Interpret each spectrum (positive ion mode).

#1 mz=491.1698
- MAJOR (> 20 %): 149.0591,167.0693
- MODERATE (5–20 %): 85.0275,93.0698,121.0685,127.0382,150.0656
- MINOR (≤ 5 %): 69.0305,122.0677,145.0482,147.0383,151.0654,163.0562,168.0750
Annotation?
Ion formula C21H31O13+; adduct and structure open. A better scan would help confirm this. Elutes at 491 s.
Peak formulas, by exact mass: 85.0275 C4H5O2+ | 93.0698 C7H9+ | 127.0382 C6H7O3+ | 145.0482 C6H9O4+ | 149.0591 C9H9O2+ | 167.0693 C9H11O3+

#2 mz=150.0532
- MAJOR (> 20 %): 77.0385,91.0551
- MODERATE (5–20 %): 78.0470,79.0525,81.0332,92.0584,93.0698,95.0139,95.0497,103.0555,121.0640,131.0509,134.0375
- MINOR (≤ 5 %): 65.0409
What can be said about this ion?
Ion formula probably C8H8NO2+. A better scan would help confirm this. Elutes at 500 s.
Peak formulas, by exact mass: 77.0385 C6H5+ (loss of C2H3NO2) | 79.0525 C6H7+ (loss of C2HNO2) | 81.0332 C5H5O+ (loss of C3H3NO) | 91.0551 C7H7+ (loss of CHNO2) | 95.0139 C5H3O2+ (loss of C3H5N) | 95.0497 C6H7O+ (loss of C2HNO)

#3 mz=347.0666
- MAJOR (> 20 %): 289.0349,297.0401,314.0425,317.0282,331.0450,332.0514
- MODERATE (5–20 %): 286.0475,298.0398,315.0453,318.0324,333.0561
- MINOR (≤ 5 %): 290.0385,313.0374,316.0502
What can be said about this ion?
Likely metal adduct ion. Elutes at 527 s.

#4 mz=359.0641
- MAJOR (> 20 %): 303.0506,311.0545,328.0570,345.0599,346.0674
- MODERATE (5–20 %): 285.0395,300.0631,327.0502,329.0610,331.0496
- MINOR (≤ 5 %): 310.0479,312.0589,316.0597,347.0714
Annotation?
Likely metal adduct ion. Elutes at 609 s.

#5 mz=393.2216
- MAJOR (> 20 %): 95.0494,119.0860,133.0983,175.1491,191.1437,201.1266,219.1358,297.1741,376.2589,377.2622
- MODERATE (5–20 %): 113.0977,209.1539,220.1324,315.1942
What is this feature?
Ion formula probably C22H33O6+. Another ion of the same compound would help confirm this. Elutes at 792 s.
Peak formulas, by exact mass: 95.0494 C6H7O+ | 113.0977 C7H13O+ | 119.0860 C9H11+ | 175.1491 C13H19+ | 191.1437 C13H19O+ | 201.1266 C14H17O+ | 209.1539 C13H21O2+ | 219.1358 C14H19O2+ | 315.1942 C20H27O3+ (loss of C2H6O3)

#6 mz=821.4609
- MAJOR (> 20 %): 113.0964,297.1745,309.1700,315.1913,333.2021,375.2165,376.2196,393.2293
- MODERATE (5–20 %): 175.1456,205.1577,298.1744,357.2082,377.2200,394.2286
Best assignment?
Ion formula probably C44H69O14+. Elutes at 793 s.
Ranked candidates for C22H34O7 [2M+H]+: Forskolin, C=CC1(C)CC(=O)C2(O)C(C)(O1)C(OC(C)=O)C(O)C1C(C)(C)CCC(O)C12C (30%) | Isoforskolin, C=CC1(C)CC(=O)C2(O)C(C)(O1)C(O)C(OC(C)=O)C1C(C)(C)CCC(O)C12C (11%) | C=CC1(C)CC(=O)C2(O1)C(C)(O)C(OC(C)=O)C(O)C1C(C)(C)CCC(O)C12C (3%) | none of these (56%)
Peak formulas, by exact mass: 113.0964 C7H13O+ | 205.1577 C14H21O+ | 309.1700 C17H25O5+ | 333.2021 C20H29O4+ | 375.2165 C22H31O5+ | 393.2293 C22H33O6+

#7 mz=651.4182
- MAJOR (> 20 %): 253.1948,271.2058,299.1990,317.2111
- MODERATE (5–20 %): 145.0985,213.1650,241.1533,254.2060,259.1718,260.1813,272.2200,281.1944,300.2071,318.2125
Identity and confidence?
Ion formula probably C40H59O7+. Another ion of the same compound would help confirm this. Elutes at 801 s.
Peak formulas, by exact mass: 213.1650 C16H21+ | 253.1948 C19H25+ | 259.1718 C17H23O2+ | 271.2058 C19H27O+ | 281.1944 C13H29O6+ | 299.1990 C20H27O2+ | 317.2111 C20H29O3+

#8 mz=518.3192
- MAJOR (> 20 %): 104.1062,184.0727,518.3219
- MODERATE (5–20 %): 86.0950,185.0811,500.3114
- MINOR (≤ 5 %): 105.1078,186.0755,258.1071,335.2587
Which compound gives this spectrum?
Likely formula C26H48NO7P ([M+H]+, ion C26H49NO7P+). Class: Glycerophospholipids. Elutes at 861 s.
Peak formulas, by exact mass: 86.0950 C5H12N+ | 104.1062 C5H14NO+ | 184.0727 C5H15NO4P+ | 185.0811 C9H13O4+ | 500.3114 C26H47NO6P+ (loss of H2O) | 518.3219 C26H49NO7P+ (precursor)

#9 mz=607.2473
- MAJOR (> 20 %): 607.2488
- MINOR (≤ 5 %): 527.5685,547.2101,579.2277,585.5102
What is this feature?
Ion formula probably C32H40NaO10+. A better scan would help confirm this. Elutes at 1145 s.

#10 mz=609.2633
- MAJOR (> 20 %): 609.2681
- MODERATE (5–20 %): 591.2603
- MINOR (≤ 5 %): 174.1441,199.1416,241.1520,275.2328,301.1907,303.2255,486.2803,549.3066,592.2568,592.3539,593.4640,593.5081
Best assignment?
Ion formula probably C32H42NaO10+. A better scan would help confirm this. Elutes at 1202 s.

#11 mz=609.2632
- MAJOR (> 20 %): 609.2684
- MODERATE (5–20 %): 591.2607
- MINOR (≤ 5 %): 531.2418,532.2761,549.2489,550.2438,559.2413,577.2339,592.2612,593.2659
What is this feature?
Ion formula probably C32H42NaO10+. A better scan would help confirm this. Elutes at 1238 s.
Peak formulas, by exact mass: 531.2418 C32H35O7+ (loss of H7NaO3) | 577.2339 C31H38NaO9+ (loss of CH4O) | 591.2607 C32H40NaO9+ (loss of H2O) | 609.2684 C32H42NaO10+ (precursor)

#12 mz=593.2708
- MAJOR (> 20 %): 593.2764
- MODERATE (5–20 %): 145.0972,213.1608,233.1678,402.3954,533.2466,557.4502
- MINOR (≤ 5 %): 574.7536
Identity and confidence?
Ion formula probably C32H42NaO9+. A better scan would help confirm this. Elutes at 1292 s.

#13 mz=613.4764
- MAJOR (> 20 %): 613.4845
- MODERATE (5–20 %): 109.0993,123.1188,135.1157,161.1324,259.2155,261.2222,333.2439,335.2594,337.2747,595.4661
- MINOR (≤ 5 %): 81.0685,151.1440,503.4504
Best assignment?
Ion formula probably C39H65O5+. Elutes at 1406 s.
Peak formulas, by exact mass: 81.0685 C6H9+ | 109.0993 C8H13+ | 135.1157 C10H15+ | 161.1324 C12H17+ | 261.2222 C18H29O+ | 333.2439 C21H33O3+ | 335.2594 C21H35O3+ | 337.2747 C21H37O3+ | 503.4504 C33H59O3+ | 595.4661 C39H63O4+ (loss of H2O) | 613.4845 C39H65O5+ (precursor)

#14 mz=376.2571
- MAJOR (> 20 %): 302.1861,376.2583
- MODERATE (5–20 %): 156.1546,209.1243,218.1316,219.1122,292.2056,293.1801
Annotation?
[M+H]+ of C21H33N3O3; a weak lead is CC(C)(C)C(=O)Nc1cc(NC(=O)C(C)(C)C)cc(NC(=O)C(C)(C)C)c1 or something close to it. Elutes at 1455 s.
Ranked candidates for C21H33N3O3 [M+H]+: CC(C)(C)C(=O)Nc1cc(NC(=O)C(C)(C)C)cc(NC(=O)C(C)(C)C)c1 (33%) | N-[3,5-bis(2-methylbutanoylamino)phenyl]-2-methylbutanamide, CCC(C)C(=O)Nc1cc(NC(=O)C(C)CC)cc(NC(=O)C(C)CC)c1 (10%) | CC(C)(C)C(=O)Nc1ccc(NC(=O)C(C)(C)C)c(NC(=O)C(C)(C)C)c1 (3%) | none of these (54%)
Peak formulas, by exact mass: 219.1122 C12H15N2O2+ | 302.1861 C17H24N3O2+ (loss of C4H10O) | 376.2583 C21H34N3O3+ (precursor)

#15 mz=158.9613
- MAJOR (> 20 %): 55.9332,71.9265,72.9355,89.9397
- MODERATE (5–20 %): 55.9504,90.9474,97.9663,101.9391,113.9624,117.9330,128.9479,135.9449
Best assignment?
Likely inorganic or metal-containing ion. Elutes at 1665 s.

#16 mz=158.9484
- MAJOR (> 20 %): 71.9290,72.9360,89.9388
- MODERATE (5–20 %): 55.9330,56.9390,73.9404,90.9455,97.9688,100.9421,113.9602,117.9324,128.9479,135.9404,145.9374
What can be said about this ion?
Likely inorganic or metal-containing ion. Elutes at 1667 s.

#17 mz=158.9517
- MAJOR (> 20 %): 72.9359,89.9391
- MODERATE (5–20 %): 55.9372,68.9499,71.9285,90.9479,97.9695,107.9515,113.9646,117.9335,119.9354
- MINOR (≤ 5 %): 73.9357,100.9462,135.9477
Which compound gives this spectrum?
Likely inorganic or metal-containing ion. Elutes at 1670 s.

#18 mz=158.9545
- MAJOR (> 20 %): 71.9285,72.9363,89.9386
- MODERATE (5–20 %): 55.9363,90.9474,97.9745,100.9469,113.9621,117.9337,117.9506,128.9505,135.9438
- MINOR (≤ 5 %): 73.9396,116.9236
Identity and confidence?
Likely inorganic or metal-containing ion. Elutes at 1672 s.

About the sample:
Source: Eremophila viscida
Acquired on: micrOTOF-Q II
Material: leaf extract
Setting: eremean
Phylogenetic clade: h
Study: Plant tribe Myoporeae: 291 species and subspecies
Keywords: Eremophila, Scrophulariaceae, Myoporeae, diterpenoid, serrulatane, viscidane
